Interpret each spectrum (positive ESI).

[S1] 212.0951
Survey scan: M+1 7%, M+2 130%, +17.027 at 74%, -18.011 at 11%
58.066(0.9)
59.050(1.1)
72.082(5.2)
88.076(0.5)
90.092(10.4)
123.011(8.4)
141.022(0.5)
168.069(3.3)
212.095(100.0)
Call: The ion is C7H18NO4S+. Class: Organic sulfonic acids and derivatives. RT = 454 s Collision energy 35.
Possible structures for C7H17NO4S [M+H]+ (probability): C[N+](C)(CCO)CCCS(=O)(=O)[O-] (30%); something else (70%)

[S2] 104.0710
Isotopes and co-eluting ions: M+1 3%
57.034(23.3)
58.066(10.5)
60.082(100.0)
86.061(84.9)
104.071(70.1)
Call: Losses from the precursor: H2O to 86.061, CO2 to 60.082, CH2O2 to 58.066. Fragments: 86.061 C4H8NO+, 60.082 C3H10N+. Likely 3-aminoisobutanoic acid, CC(CN)C(=O)O (C4H9NO2, [M+H]+). Class: Carboxylic acids and derivatives. RT = 455 s Collision energy 35.
Possible structures for C4H9NO2 [M+H]+ (probability): 3-aminoisobutanoic acid, CC(CN)C(=O)O (73%); something else (27%)

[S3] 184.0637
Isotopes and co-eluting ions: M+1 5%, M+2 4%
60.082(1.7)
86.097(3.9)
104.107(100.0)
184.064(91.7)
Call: Losses from the precursor: SO3 to 104.107. Likely choline sulfate, C[N+](C)(C)CCOS(=O)(=O)[O-] (C5H13NO4S, [M+H]+). Class: Organic sulfuric acids and derivatives. RT = 456 s Collision energy 35.
Possible structures for C5H13NO4S [M+H]+ (probability): choline sulfate, C[N+](C)(C)CCOS(=O)(=O)[O-] (82%); something else (18%)

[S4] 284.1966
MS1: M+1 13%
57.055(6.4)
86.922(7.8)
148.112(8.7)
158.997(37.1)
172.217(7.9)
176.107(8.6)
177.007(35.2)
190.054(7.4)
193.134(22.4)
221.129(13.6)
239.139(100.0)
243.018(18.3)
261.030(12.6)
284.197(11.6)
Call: Losses from the precursor: C2H7N to 239.139, C3H9NO2 to 193.134. Low-mass fragments fit 148.112 C10H14N+. No formula scored well. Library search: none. RT = 458 s Collision energy 35.

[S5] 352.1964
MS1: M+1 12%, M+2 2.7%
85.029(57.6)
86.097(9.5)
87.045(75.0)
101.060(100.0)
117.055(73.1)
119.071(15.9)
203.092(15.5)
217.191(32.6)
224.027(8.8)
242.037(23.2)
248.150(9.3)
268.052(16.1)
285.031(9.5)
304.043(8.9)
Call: Tentative composition C15H30NO8+. RT = 458 s Collision energy 35.

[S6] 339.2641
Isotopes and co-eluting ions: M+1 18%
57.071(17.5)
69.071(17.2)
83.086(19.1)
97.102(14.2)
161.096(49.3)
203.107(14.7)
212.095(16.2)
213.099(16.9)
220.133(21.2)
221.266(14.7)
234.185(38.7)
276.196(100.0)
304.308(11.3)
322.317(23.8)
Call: Low-mass fragments fit 161.096 C11H13O+, 97.102 C7H13+, 83.086 C6H11+. No formula scored well. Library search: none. RT = 459 s Collision energy 35.

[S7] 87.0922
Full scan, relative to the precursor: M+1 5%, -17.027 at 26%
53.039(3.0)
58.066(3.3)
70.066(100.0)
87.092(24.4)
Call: Losses from the precursor: NH3 to 70.066. Ion C4H11N2+, likely [M+H]+ of C4H10N2; structure open. RT = 460 s Collision energy 35.
Possible structures for C4H10N2 [M+H]+ (probability): 2-methylprop-1-ene-1,1-diamine, CC(C)=C(N)N (11%); 1-imino-2-methylpropan-2-amine, CC(C)(N)C=N (4%); but-3-ene-1,1-diamine, C=CCC(N)N (4%); 2-(methylideneamino)propan-2-amine, C=NC(C)(C)N (4%); pyrrolidin-3-amine, NC1CCNC1 (3%); something else (74%)

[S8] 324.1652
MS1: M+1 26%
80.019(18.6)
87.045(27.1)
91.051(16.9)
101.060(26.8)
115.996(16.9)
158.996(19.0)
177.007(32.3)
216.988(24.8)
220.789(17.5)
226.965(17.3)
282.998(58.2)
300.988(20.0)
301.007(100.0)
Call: Low-mass fragments fit 101.060 C5H9O2+, 87.045 C4H7O2+. No formula scored well. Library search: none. RT = 460 s Collision energy 35.

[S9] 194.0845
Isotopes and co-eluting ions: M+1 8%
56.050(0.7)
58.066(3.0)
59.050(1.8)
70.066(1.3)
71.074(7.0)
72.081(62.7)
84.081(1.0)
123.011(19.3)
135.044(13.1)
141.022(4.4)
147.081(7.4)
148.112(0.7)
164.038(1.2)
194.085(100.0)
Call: Tentative composition C7H16NO3S+. RT = 461 s Collision energy 35.

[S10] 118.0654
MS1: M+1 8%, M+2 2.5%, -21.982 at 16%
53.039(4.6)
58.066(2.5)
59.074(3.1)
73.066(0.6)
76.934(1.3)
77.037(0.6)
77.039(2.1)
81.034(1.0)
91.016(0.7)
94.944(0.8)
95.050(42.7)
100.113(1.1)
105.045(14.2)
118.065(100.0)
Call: Peaks explained: 77.039 C6H5+, 53.039 C4H5+. Tentative composition C8H8N+. RT = 463 s Collision energy 35.

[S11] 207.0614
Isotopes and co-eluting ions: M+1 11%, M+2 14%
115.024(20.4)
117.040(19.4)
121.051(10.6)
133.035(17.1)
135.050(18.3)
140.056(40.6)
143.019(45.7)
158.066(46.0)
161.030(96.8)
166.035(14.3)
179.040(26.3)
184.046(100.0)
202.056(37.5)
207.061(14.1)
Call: Probably not a sample metabolite as such: magnesium adduct ion, MgC8H11N2O3+. RT = 464 s Collision energy 35.

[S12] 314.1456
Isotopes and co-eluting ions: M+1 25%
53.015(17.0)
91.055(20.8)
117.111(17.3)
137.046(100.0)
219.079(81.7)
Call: Tentative composition C12H20N5O5+. This scan alone may not settle the call. RT = 464 s Collision energy 35.

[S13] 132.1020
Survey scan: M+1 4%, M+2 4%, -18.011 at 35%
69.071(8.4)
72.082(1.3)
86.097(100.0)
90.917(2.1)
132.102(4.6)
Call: Losses from the precursor: CH2O2 to 86.097. Ion C6H14NO2+, likely [M+H]+ of C6H13NO2; structure open. Class: Carboxylic acids and derivatives. RT = 464 s Collision energy 35.
Possible structures for C6H13NO2 [M+H]+ (probability): Leucine, CC(C)CC(N)C(=O)O (27%); Norleucine, CCCCC(N)C(=O)O (8%); something else (65%)

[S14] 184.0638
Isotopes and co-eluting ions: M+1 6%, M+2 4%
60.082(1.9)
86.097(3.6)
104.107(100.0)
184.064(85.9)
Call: Losses from the precursor: SO3 to 104.107. Likely choline sulfate, C[N+](C)(C)CCOS(=O)(=O)[O-] (C5H13NO4S, [M+H]+). Class: Organic sulfuric acids and derivatives. RT = 466 s Collision energy 35.
Possible structures for C5H13NO4S [M+H]+ (probability): choline sulfate, C[N+](C)(C)CCOS(=O)(=O)[O-] (82%); something else (18%)

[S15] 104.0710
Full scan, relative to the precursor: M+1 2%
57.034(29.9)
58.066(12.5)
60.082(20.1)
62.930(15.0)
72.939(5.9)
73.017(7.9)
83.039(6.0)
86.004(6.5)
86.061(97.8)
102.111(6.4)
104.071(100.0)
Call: Losses from the precursor: H2O to 86.061, CO2 to 60.082, CH2O2 to 58.066. Likely 3-aminoisobutanoic acid, CC(CN)C(=O)O (C4H9NO2, [M+H]+). RT = 466 s Collision energy 35.
Possible structures for C4H9NO2 [M+H]+ (probability): 3-aminoisobutanoic acid, CC(CN)C(=O)O (77%); something else (23%)

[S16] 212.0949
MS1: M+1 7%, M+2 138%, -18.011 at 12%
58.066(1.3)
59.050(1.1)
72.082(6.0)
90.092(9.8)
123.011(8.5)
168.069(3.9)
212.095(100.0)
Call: The ion is C7H18NO4S+. Class: Organic sulfonic acids and derivatives. RT = 467 s Collision energy 35.
Possible structures for C7H17NO4S [M+H]+ (probability): C[N+](C)(CCO)CCCS(=O)(=O)[O-] (30%); something else (70%)

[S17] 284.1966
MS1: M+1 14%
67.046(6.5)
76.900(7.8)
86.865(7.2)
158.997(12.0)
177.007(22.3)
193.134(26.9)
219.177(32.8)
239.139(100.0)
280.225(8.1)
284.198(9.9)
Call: Losses from the precursor: C2H7N to 239.139, C3H9NO2 to 193.134. Tentative composition C14H26N3O3+. This scan alone may not settle the call. RT = 469 s Collision energy 35.

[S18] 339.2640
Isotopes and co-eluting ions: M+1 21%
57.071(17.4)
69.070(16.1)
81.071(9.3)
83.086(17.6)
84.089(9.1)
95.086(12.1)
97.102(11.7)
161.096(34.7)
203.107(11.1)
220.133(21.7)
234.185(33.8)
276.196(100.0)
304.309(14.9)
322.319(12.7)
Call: Low-mass fragments fit 97.102 C7H13+, 95.086 C7H11+, 83.086 C6H11+, 81.071 C6H9+, 69.070 C5H9+. No formula scored well. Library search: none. RT = 471 s Collision energy 35.

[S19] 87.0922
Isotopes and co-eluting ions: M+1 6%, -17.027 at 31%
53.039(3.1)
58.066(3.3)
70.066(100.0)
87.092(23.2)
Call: Losses from the precursor: NH3 to 70.066. Ion C4H11N2+, likely [M+H]+ of C4H10N2; structure open. RT = 471 s Collision energy 35.
Possible structures for C4H10N2 [M+H]+ (probability): 2-methylprop-1-ene-1,1-diamine, CC(C)=C(N)N (11%); 1-imino-2-methylpropan-2-amine, CC(C)(N)C=N (4%); but-3-ene-1,1-diamine, C=CCC(N)N (4%); 2-(methylideneamino)propan-2-amine, C=NC(C)(C)N (4%); pyrrolidin-3-amine, NC1CCNC1 (3%); something else (74%)

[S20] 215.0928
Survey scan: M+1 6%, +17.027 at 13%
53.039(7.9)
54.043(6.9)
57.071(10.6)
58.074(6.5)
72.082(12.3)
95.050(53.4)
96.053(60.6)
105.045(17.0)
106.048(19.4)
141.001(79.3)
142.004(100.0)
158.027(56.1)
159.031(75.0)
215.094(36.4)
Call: Losses from the precursor: C4H8 to 159.031. Low-mass fragments fit 105.045 C6H5N2+, 95.050 C6H7O+. No formula scored well. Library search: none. RT = 472 s Collision energy 35.

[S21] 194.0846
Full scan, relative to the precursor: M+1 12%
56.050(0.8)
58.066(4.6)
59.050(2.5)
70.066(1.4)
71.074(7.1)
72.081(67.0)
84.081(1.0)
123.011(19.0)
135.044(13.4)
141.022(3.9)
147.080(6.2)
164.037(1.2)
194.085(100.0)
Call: Tentative composition C7H16NO3S+. RT = 472 s Collision energy 35.

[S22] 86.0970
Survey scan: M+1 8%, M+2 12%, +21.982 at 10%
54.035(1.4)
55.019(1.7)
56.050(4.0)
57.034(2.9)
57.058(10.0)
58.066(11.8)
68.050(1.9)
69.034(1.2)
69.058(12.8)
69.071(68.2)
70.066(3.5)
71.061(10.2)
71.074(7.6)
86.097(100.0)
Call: Losses from the precursor: NH3 to 69.071, C2H4 to 58.066. No formula scored well. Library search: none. RT = 473 s Collision energy 35.

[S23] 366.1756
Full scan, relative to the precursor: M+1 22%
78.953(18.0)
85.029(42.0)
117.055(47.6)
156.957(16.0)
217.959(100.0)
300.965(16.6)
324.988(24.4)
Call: Low-mass fragments fit 117.055 C5H9O3+, 85.029 C4H5O2+. No formula scored well. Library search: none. RT = 474 s Collision energy 35.

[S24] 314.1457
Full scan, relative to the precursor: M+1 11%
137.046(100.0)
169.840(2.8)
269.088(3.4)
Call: Tentative composition C12H20N5O5+. RT = 475 s Collision energy 35.

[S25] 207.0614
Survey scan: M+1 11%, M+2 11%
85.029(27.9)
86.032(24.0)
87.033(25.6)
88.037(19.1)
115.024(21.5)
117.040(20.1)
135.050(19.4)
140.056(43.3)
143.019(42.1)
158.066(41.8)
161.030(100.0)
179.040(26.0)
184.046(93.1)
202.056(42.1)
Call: Probably not a sample metabolite as such: magnesium adduct ion, MgC8H11N2O3+. RT = 475 s Collision energy 35.

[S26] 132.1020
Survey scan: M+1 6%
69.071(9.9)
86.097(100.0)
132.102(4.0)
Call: Losses from the precursor: CH2O2 to 86.097. Tentatively Isoleucine, CCC(C)C(N)C(=O)O or a related isomer (C6H13NO2, [M+H]+). Class: Carboxylic acids and derivatives. RT = 476 s Collision energy 35.
Possible structures for C6H13NO2 [M+H]+ (probability): Isoleucine, CCC(C)C(N)C(=O)O (53%); Leucine, CC(C)CC(N)C(=O)O (9%); Norleucine, CCCCC(N)C(=O)O (3%); something else (35%)

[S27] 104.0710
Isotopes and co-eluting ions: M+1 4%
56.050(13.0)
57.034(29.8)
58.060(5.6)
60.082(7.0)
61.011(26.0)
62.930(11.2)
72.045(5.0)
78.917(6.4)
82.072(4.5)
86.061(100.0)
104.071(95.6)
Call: Losses from the precursor: H2O to 86.061. [M+H]+ of C4H9NO2; best candidate, uncertain: 3-aminoisobutanoic acid, CC(CN)C(=O)O. RT = 478 s Collision energy 35.
Possible structures for C4H9NO2 [M+H]+ (probability): 3-aminoisobutanoic acid, CC(CN)C(=O)O (59%); something else (41%)

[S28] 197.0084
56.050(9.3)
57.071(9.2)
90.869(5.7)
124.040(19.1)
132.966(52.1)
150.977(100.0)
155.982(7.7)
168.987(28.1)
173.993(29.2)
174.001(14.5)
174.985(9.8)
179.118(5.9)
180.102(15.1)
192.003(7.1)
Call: Likely inorganic or metal-containing ion. The spectrum may be mixed. RT = 478 s Collision energy 35.

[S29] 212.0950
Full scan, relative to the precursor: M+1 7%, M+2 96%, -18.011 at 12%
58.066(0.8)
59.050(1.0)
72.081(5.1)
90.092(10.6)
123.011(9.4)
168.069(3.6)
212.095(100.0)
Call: Fragments: 123.011 C3H7O3S+, 90.092 C4H12NO+. The ion is C7H18NO4S+. Class: Organic sulfonic acids and derivatives. RT = 479 s Collision energy 35.
Possible structures for C7H17NO4S [M+H]+ (probability): C[N+](C)(CCO)CCCS(=O)(=O)[O-] (30%); something else (70%)

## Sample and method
Mass spectrometer: Q Exactive
Preparation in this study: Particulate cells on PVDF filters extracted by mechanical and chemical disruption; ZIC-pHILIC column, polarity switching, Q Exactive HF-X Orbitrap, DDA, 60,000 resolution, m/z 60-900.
This injection: method: HILIC positive mode DDA; run type: standard; material: standard mix of compounds in water; sample source: Standards; chromatography: HILIC; SeQuant ZIC- pHILIC (150 x 2.1mm,5um)
Dataset: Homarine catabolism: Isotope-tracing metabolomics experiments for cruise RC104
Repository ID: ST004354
